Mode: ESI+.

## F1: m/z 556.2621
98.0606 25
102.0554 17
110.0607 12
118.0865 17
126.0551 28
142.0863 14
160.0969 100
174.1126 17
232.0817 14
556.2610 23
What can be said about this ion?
Likely formula C23H41NO14 ([M+H]+, ion C23H42NO14+). Likely class: Organooxygen compounds. Estimated probability 0.90. tR 159 s.
Peaks: 98.0606 = C5H8NO+ | 102.0554 = C4H8NO2+ | 110.0607 = C6H8NO+ | 118.0865 = C5H12NO2+ | 126.0551 = C6H8NO2+ | 142.0863 = C7H12NO2+ | 160.0969 = C7H14NO3+ | 174.1126 = C8H16NO3+ | 232.0817 = C9H14NO6+ | 556.2610 = C23H42NO14+ precursor

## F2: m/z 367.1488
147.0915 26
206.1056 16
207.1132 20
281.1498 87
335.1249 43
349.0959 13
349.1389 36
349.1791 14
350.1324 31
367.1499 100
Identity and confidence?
Likely formula C17H22N2O7 ([M+H]+, ion C17H23N2O7+). This scan alone may not settle the call. Estimated probability 0.88. tR 162 s.
Peaks: 147.0915 = C9H11N2+ | 206.1056 = C11H14N2O2+• | 207.1132 = C11H15N2O2+ loss of C6H8O5 | 281.1498 = C14H21N2O4+ loss of C3H2O3 | 335.1249 = C16H19N2O6+ loss of CH4O | 349.1389 = C17H21N2O6+ loss of H2O | 367.1499 = C17H23N2O7+ precursor

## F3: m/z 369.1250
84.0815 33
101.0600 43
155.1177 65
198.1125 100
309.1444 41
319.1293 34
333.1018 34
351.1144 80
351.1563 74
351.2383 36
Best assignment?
Losses from the precursor: H2O to 351.1144. Small ions: 84.0815 C5H10N+. Commonly read as 84.0815 (lysine or pipecolate immonium), though other structures fit. Formula: undetermined. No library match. tR 163 s.

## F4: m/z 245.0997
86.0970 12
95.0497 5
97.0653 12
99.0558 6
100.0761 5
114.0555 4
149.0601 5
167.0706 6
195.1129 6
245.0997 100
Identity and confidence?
Small ions: 114.0555 C5H8NO2+, 99.0558 C4H7N2O+, 95.0497 C6H7O+, 86.0970 C5H12N+. Commonly read as 86.0970 (leucine or isoleucine immonium), though other structures fit. Formula: undetermined. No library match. tR 159 s.

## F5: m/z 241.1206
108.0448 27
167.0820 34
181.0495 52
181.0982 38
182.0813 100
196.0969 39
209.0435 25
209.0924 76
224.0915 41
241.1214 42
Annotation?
Tentative composition C14H18NaO2+. This ion alone may not settle the call. tR 163 s.

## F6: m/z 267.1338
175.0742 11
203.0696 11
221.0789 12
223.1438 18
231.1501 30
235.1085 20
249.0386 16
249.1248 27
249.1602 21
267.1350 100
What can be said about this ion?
Tentative composition C13H19N2O4+. Estimated probability 0.54. tR 160 s.
Possible structures for C13H18N2O4 [M+H]+ (probability): COc1cc(OC)nc(C2CCCCC2C(=O)O)n1 37% | not listed 63%
Peaks: 223.1438 = C12H19N2O2+ loss of CO2 | 235.1085 = C12H15N2O3+ loss of CH4O | 249.1248 = C13H17N2O3+ loss of H2O | 267.1350 = C13H19N2O4+ precursor

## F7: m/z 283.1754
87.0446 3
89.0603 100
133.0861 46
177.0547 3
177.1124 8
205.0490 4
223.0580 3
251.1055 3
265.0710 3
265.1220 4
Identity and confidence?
Likely Hexaethylene glycol, OCCOCCOCCOCCOCCOCCO (C12H26O7, [M+H]+). Likely class: Organooxygen compounds. Estimated probability 0.81. tR 162 s.
Possible structures for C12H26O7 [M+H]+ (probability): Hexaethylene glycol, OCCOCCOCCOCCOCCOCCO 81% | not listed 19%
Peaks: 89.0603 = C4H9O2+ loss of C8H18O5 | 133.0861 = C6H13O3+ loss of C6H14O4 | 177.1124 = C8H17O4+ loss of C4H10O3

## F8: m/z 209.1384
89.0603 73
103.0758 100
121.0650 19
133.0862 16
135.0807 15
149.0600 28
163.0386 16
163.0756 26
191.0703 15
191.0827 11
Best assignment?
[M+H]+ of C9H20O5; a weak lead is COCCOCCOCCOCCO or something close to it. Estimated probability 0.52. tR 158 s.
Possible structures for C9H20O5 [M+H]+ (probability): COCCOCCOCCOCCO 42% | not listed 58%
Peaks: 89.0603 = C4H9O2+ loss of C5H12O3 | 103.0758 = C5H11O2+ loss of C4H10O3 | 121.0650 = C8H9O+ loss of CH12O4 | 133.0862 = C6H13O3+ loss of C3H8O2

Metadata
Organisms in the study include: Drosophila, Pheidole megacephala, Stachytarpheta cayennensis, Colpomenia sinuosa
Mass spectrometer: Q Exactive
This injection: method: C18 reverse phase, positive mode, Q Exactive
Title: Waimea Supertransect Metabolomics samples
